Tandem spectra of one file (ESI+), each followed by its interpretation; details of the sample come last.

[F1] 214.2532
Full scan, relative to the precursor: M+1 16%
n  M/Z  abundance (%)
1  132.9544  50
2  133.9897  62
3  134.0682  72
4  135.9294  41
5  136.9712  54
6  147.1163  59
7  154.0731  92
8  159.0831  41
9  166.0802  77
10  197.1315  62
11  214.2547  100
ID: Best ion formula, uncertain: C14H32N+. Some main peaks are unassigned, so the spectrum may be mixed. Observed at 7.5 min. Collision energy 15.

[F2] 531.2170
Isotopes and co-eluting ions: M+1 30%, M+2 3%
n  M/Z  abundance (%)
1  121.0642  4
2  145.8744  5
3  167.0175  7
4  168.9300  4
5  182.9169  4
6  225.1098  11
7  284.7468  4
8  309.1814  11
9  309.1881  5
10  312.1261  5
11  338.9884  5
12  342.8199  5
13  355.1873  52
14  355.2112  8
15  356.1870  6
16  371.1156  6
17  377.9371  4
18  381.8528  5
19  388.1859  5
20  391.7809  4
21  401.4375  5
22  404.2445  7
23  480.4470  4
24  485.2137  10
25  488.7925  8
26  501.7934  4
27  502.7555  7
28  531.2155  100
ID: Likely formula C26H36O10 ([M+Na]+, ion C26H36NaO10+). This scan alone may not settle the call. Observed at 7.6 min. Collision energy 15.

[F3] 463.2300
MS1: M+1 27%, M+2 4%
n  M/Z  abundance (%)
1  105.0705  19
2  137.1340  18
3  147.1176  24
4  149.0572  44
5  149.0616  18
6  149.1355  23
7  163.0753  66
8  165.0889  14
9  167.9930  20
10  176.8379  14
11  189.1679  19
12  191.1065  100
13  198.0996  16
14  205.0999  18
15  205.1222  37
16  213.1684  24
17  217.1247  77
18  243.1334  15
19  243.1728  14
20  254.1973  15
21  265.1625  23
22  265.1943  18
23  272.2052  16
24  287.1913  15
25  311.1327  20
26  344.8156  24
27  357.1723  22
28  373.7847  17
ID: Best ion formula, uncertain: C25H35O8+. This scan alone may not settle the call. Some main peaks are unassigned, so the spectrum may be mixed. Observed at 7.6 min. Collision energy 15.

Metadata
MS platform: Waters SYNAPT G2-S
